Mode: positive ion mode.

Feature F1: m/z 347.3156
89.0598 <100>  57.0704 <37>[C4H9+]  71.0859 <31>[C5H11+]  151.0968 <26>[C6H15O4+]  133.0856 <21>  85.1013 <15>[C6H13+]
107.0702 <7>[C4H11O3+]  59.0495 <4>  147.0780 <4>  103.0758 <4>  59.0198 <3>
Result: [M+H]+ of C20H42O4; probably 2-[2-(2-tetradecoxyethoxy)ethoxy]ethanol, CCCCCCCCCCCCCCOCCOCCOCCO or a near isomer. Likely class: Organooxygen compounds. Estimated probability 0.71. It comes off at 390 s.
Structure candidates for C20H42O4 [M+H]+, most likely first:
  2-[2-(2-tetradecoxyethoxy)ethoxy]ethanol, CCCCCCCCCCCCCCOCCOCCOCCO: 0.71
  none of these: 0.29

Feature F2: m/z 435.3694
89.0599 <100>  133.0861 <39>  57.0704 <31>[C4H9+]  71.0859 <28>[C5H11+]  85.1013 <20>[C6H13+]  239.1486 <6>[C10H23O6+]
177.1119 <5>  151.0963 <5>[C6H15O4+]  73.0651 <5>[C4H9O+]  69.0703 <4>[C5H9+]  417.3392 <4>  107.0705 <4>
97.1016 <4>  59.0496 <3>  83.0857 <3>  99.1170 <2>  64.8846 <2>
Result: Tentatively CCCCCCCCCCCCCCOCCOCCOCCOCCOCCO or a related isomer (C24H50O6, [M+H]+). Likely class: Organooxygen compounds. Estimated probability 0.54. It comes off at 387 s.
Structure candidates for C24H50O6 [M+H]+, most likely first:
  CCCCCCCCCCCCCCOCCOCCOCCOCCOCCO: 0.54
  none of these: 0.46

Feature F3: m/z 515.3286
403.2041 <100>[C23H32O4P+]  347.1412 <72>[C19H24O4P+]  291.0795 <49>[C15H16O4P+]  459.2658 <31>[C27H40O4P+ (C4H8 lost)]  57.0705 <19>[C4H9+]  197.0362 <15>[C9H10O3P+]
515.3293 <8>[C31H48O4P+ (precursor)]  292.0730 <6>  257.1239 <6>  472.8779 <6>  149.1572 <6>  191.0834 <6>[C8H16O3P+]
163.1662 <5>  147.9227 <5>
Result: C31H48O4P+; most likely C31H47O4P as [M+H]+. No structure assigned. Estimated probability 0.81. It comes off at 425 s.

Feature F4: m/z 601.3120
601.3120 <100>[C28H51NaO10P+ (precursor)]  315.0970 <91>[C12H21NaO6P+]  259.0345 <56>[C8H13NaO6P+]  179.0681 <49>[C8H12NaO3+]  59.0497 <29>[C3H7O+]  499.2436 <25>[C23H41NaO8P+]
527.2383 <16>[C24H41NaO9P+ (C4H10O lost)]  213.0291 <14>[C7H11NaO4P+]  177.0290 <13>[C4H11NaO4P+]  545.2491 <10>[C24H43NaO10P+ (C4H8 lost)]  117.0910 <8>[C6H13O2+]  471.1760 <8>[C20H33NaO9P+]
443.1800 <7>[C19H33NaO8P+]  287.1010 <5>  57.0341 <4>[C3H5O+]  81.0313 <4>[C3H6NaO+]  241.0238 <4>[C8H11NaO5P+]  369.1085 <4>[C15H23NaO7P+]
215.0446 <3>  233.0919 <3>  202.9720 <3>  501.2600 <3>  397.1747 <3>  175.1325 <3>
371.1232 <2>  140.9711 <2>  343.1288 <2>  425.1716 <2>
Result: C28H51NaO10P+; most likely C28H51O10P as [M+Na]+. No structure assigned. Estimated probability 0.80. It comes off at 389 s.

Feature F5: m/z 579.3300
262.9955 <100>[C8H8O8P+]  180.9898 <89>[C4H6O6P+]  235.0005 <54>[C7H8O7P+]  244.9848 <21>[C8H6O7P+]  319.0580 <18>  162.9792 <17>[C4H4O5P+]
152.9949 <16>[C3H6O5P+]  219.0055 <15>[C7H8O6P+]  237.0526 <14>[C8H14O6P+]  216.9901 <9>[C7H6O6P+]  375.1206 <9>  449.1937 <8>[C20H34O9P+]
145.0050 <7>[C5H6O3P+]  293.1150 <7>[C12H22O6P+]  191.0103 <5>[C6H8O5P+]  207.0054 <5>[C6H8O6P+]  199.0006 <5>[C4H8O7P+]  393.1312 <5>[C16H26O9P+]
55.0184 <5>[C3H3O+]  57.0705 <4>  188.9947 <4>  101.0236 <4>  275.0683 <3>  291.0618 <3>
134.9840 <2>  347.1257 <2>
Result: C28H52O10P+; most likely C28H51O10P as [M+H]+. No structure assigned. Estimated probability 0.86. It comes off at 388 s.
Structure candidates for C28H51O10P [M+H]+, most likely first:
  CCCCOC(=O)CC(C(=O)OCCCC)P(=O)(OCCCC)C(CC(=O)OCCCC)C(=O)OCCCC (in silico): 0.18
  none of these: 0.82

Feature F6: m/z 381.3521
381.3524 <100>[C28H45+ (precursor)]  159.1170 <45>[C12H15+]  145.1014 <44>[C11H13+]  81.0701 <29>[C6H9+]  133.1014 <26>[C10H13+]  147.1171 <21>[C11H15+]
95.0856 <19>[C7H11+]  109.1012 <19>[C8H13+]  173.1328 <19>[C13H17+]  121.1012 <15>[C9H13+]  105.0699 <14>[C8H9+]  69.0704 <14>[C5H9+]
97.1012 <14>[C7H13+]  161.1327 <13>[C12H17+]  83.0858 <12>[C6H11+]  107.0856 <12>[C8H11+]  111.1170 <12>[C8H15+]  57.0705 <11>[C4H9+]
131.0851 <11>[C10H11+]  71.0859 <10>[C5H11+]  119.0859 <10>[C9H11+]  157.1017 <10>[C12H13+]  213.1637 <9>[C16H21+]  123.1168 <8>[C9H15+]
85.1015 <8>[C6H13+]  93.0697 <8>[C7H9+]  201.1629 <7>  185.1322 <7>[C14H17+]
Result: C28H45+; most likely C28H48O2 as [M+H-2H2O]+. No structure assigned. Likely class: Steroids and steroid derivatives. Estimated probability 0.82. It comes off at 429 s.

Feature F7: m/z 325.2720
325.2714 <100>[C18H38NaO3+ (precursor)]  81.0701 <15>[C6H9+]  109.1013 <14>[C8H13+]  279.2316 <13>  95.0853 <10>[C7H11+]  67.0543 <10>[C5H7+]
121.1012 <7>[C9H13+]  59.9397 <6>
Result: C18H38NaO3+; most likely C18H38O3 as [M+Na]+. No structure assigned. Likely class: Organooxygen compounds. Another ion of the same compound would help confirm this. Estimated probability 0.89. It comes off at 392 s.

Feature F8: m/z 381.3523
381.3531 <100>[C28H45+ (precursor)]  159.1172 <45>[C12H15+]  95.0857 <28>[C7H11+]  105.0701 <21>[C8H9+]  133.1014 <21>[C10H13+]  147.1171 <19>[C11H15+]
57.0705 <18>[C4H9+]  173.1323 <17>[C13H17+]  83.0857 <15>[C6H11+]  81.0701 <14>[C6H9+]  109.1014 <14>[C8H13+]  201.1640 <13>[C15H21+]
121.1013 <12>[C9H13+]  123.1170 <12>[C9H15+]  119.0858 <12>[C9H11+]  145.1005 <12>[C11H13+]  131.0854 <11>[C10H11+]  97.1012 <11>[C7H13+]
187.1481 <11>[C14H19+]  215.1803 <11>[C16H23+]  161.1329 <10>[C12H17+]  255.2115 <10>[C19H27+]  227.1810 <10>  111.1172 <9>[C8H15+]
69.0704 <9>[C5H9+]  85.1013 <8>[C6H13+]  213.1629 <8>  241.1960 <8>[C18H25+]
Result: C28H45+; most likely C28H48O2 as [M+H-2H2O]+. No structure assigned. Likely class: Steroids and steroid derivatives. Estimated probability 0.81. It comes off at 405 s.

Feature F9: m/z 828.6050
309.2792 <100>[C20H37O2+]  89.0599 <26>[C4H9O2+]  133.0860 <13>[C6H13O3+]  235.8218 <7>  779.8179 <7>  816.5309 <7>
655.7349 <7>
Result: Tentatively CCCCCCCCC=CCCCCCCCC(=O)OCCOCCOCCOCCOCCOCCOCCOCCOCCOCCOCCOCCO or a related isomer (C42H82O14, [M+NH4]+). Estimated probability 0.64. It comes off at 399 s.
Structure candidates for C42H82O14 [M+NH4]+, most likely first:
  CCCCCCCCC=CCCCCCCCC(=O)OCCOCCOCCOCCOCCOCCOCCOCCOCCOCCOCCOCCO: 0.64
  none of these: 0.36

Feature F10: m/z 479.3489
479.3515 <100>[C30H48NaO3+ (precursor)]  89.0598 <34>  221.1158 <15>[C11H18NaO3+]  133.0860 <14>  71.0859 <10>[C5H11+]  73.0651 <9>[C4H9O+]
85.1012 <8>[C6H13+]  57.0704 <7>[C4H9+]  167.0687 <6>[C7H12NaO3+]  123.0789 <6>[C6H12NaO+]  207.0991 <5>[C10H16NaO3+]  286.9932 <4>
113.9626 <4>  101.0518 <4>  55.0638 <4>  55.0549 <4>[C4H7+]  109.1346 <4>
Result: Tentative composition C30H48NaO3+. Another ion of the same compound would help confirm this. Estimated probability 0.86. It comes off at 388 s.

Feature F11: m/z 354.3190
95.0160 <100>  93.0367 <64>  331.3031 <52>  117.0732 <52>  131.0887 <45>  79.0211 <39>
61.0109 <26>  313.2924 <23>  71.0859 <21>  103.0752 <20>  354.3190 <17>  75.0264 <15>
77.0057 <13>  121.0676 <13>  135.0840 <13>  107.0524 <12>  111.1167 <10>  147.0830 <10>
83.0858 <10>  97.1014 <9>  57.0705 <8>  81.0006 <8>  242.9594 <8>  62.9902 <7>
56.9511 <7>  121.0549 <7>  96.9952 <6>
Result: Low-mass fragments fit 111.1167 C8H15+, 103.0752 C5H11O2+, 97.1014 C7H13+, 83.0858 C6H11+, 71.0859 C5H11+, 57.0705 C4H9+. It comes off at 410 s.

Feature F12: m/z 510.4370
89.0599 <100>  133.0861 <48>  71.0859 <27>[C5H11+]  57.0704 <26>[C4H9+]  85.1015 <22>[C6H13+]  493.4111 <10>[C27H57O7+ (NH3 lost)]
177.1123 <10>  283.1745 <8>[C12H27O7+]  69.0705 <6>[C5H9+]  73.0651 <6>[C4H9O+]  117.0910 <4>[C6H13O2+]  99.1172 <4>[C7H15+]
114.9990 <4>  97.1011 <4>[C7H13+]  99.0764 <4>  163.0226 <4>  62.0150 <4>
Result: Tentatively CCCCCCCCCCCCCCCOCCOCCOCCOCCOCCOCCO or a related isomer (C27H56O7, [M+NH4]+). Likely class: Organooxygen compounds. Estimated probability 0.65. It comes off at 402 s.
Structure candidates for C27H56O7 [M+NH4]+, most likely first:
  CCCCCCCCCCCCCCCOCCOCCOCCOCCOCCOCCO: 0.65
  none of these: 0.35

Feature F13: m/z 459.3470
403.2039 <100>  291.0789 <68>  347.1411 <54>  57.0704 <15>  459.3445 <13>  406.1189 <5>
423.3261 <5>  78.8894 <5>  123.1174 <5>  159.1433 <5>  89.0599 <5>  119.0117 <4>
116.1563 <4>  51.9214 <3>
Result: The ion is C29H47O4+. A better scan would help confirm this. Much of the strong signal is not assigned to this ion. It comes off at 410 s.

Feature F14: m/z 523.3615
523.3607 <100>[C28H52NaO7+ (precursor)]  211.0940 <37>[C9H16NaO4+]  313.2729 <14>[C19H37O3+]  71.0859 <9>[C5H11+]  57.0704 <9>[C4H9+]  85.1117 <7>
285.8653 <7>  191.1760 <6>
Result: Tentative composition C28H52NaO7+. It comes off at 406 s.

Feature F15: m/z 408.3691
89.0599 <100>  133.0861 <47>  57.0705 <40>[C4H9+]  71.0859 <39>[C5H11+]  195.1230 <34>[C8H19O5+]  391.3415 <31>[C22H47O5+ (NH3 lost)]
103.0754 <26>[C5H11O2+]  85.1014 <23>[C6H13+]  59.0496 <15>[C3H7O+]  107.0703 <10>[C4H11O3+]  177.1123 <8>  147.1021 <6>[C7H15O3+]
69.0706 <6>[C5H9+]  83.0857 <6>[C6H11+]  97.1013 <5>[C7H13+]  53.0704 <5>  69.9905 <5>
Result: Tentatively 2-[2-[2-(2-tetradecoxyethoxy)ethoxy]ethoxy]ethanol, CCCCCCCCCCCCCCOCCOCCOCCOCCO or a related isomer (C22H46O5, [M+NH4]+). Likely class: Organooxygen compounds. Estimated probability 0.68. It comes off at 388 s.
Structure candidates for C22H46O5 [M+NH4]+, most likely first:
  2-[2-[2-(2-tetradecoxyethoxy)ethoxy]ethoxy]ethanol, CCCCCCCCCCCCCCOCCOCCOCCOCCO: 0.68
  none of these: 0.32

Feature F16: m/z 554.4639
89.0599 <100>  133.0862 <46>  71.0859 <28>[C5H11+]  57.0704 <22>[C4H9+]  85.1014 <17>[C6H13+]  177.1125 <13>
327.2019 <8>[C14H31O8+]  73.0651 <7>[C4H9O+]  97.1015 <6>[C7H13+]  107.0705 <5>[C4H11O3+]  69.0703 <4>[C5H9+]  221.1380 <4>
537.4343 <4>  117.0913 <3>  403.3840 <3>  99.1169 <3>  111.1170 <3>  545.5624 <2>
465.8207 <2>  370.2154 <2>  87.0441 <2>  58.9447 <2>
Result: Tentatively CCCCCCCCCCCCCCCOCCOCCOCCOCCOCCOCCOCCO or a related isomer (C29H60O8, [M+NH4]+). Likely class: Organooxygen compounds. Estimated probability 0.65. It comes off at 401 s.
Structure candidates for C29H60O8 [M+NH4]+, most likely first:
  CCCCCCCCCCCCCCCOCCOCCOCCOCCOCCOCCOCCO: 0.65
  none of these: 0.35

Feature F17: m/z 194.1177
194.1174 <100>[C11H16NO2+ (precursor)]  135.0441 <54>[C8H7O2+ (C3H9N lost)]  58.0657 <15>[C3H8N+]  107.0488 <2>  111.9683 <2>  171.8793 <2>
51.9064 <1>  99.1328 <1>
Result: C11H16NO2+; most likely C11H16NO2 as [M]+. No structure assigned. Estimated probability 0.88. It comes off at 416 s.
Structure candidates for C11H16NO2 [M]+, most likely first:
  (4-carboxyphenyl)methyl-trimethylazanium, C[N+](C)(C)Cc1ccc(C(=O)O)cc1: 0.52
  (3-carboxyphenyl)methyl-trimethylazanium, C[N+](C)(C)Cc1cccc(C(=O)O)c1: 0.06
  none of these: 0.42

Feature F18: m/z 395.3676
395.3679 <100>[C29H47+ (precursor)]  159.1170 <48>[C12H15+]  105.0701 <35>[C8H9+]  95.0857 <25>[C7H11+]  81.0702 <23>[C6H9+]  145.1013 <23>[C11H13+]
109.1014 <20>[C8H13+]  133.1014 <19>[C10H13+]  69.0703 <19>[C5H9+]  173.1326 <19>[C13H17+]  213.1640 <18>[C16H21+]  147.1169 <17>[C11H15+]
161.1328 <17>[C12H17+]  201.1641 <16>[C15H21+]  71.0859 <15>[C5H11+]  187.1485 <14>[C14H19+]  83.0858 <14>[C6H11+]  57.0705 <14>[C4H9+]
255.2108 <13>[C19H27+]  131.0860 <13>[C10H11+]  97.1015 <13>[C7H13+]  107.0857 <13>[C8H11+]  121.1012 <12>[C9H13+]  119.0855 <12>[C9H11+]
93.0701 <11>[C7H9+]  227.1788 <10>[C17H23+]  123.1170 <10>[C9H15+]  241.1949 <10>[C18H25+]
Result: C29H47+; most likely C29H50O2 as [M+H-2H2O]+. No structure assigned. Likely class: Steroids and steroid derivatives. Estimated probability 0.86. It comes off at 418 s.

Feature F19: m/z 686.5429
89.0598 <100>[C4H9O2+]  133.0860 <42>[C6H13O3+]  71.0859 <33>[C5H11+]  57.0704 <22>[C4H9+]  85.1013 <18>[C6H13+]  177.1118 <11>[C8H17O4+]
117.0912 <8>[C6H13O2+]  87.0445 <8>[C4H7O2+]  283.1776 <7>  136.8586 <6>  549.0653 <6>  97.1011 <5>[C7H13+]
253.7159 <5>  55.0416 <5>  73.0653 <5>[C4H9O+]
Result: Tentatively CCCCCCCCCCCCCCCOCCOCCOCCOCCOCCOCCOCCOCCOCCOCCO or a related isomer (C35H72O11, [M+NH4]+). Likely class: Organooxygen compounds. Estimated probability 0.52. It comes off at 397 s.
Structure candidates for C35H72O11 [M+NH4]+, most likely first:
  CCCCCCCCCCCCCCCOCCOCCOCCOCCOCCOCCOCCOCCOCCOCCO: 0.40
  none of these: 0.60

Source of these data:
Source: Homo sapiens
Mass spectrometer: Q Exactive
Sample metadata: extract: ethanol-water (1:1); material: skin swab; treatment: bacteriophage therapy with antibiotics; method: C18 reverse phase, positive ESI, Q Exactive; clinical group: Staphylococcus aureus device infection; time: day 5
Study: Bacteriophage
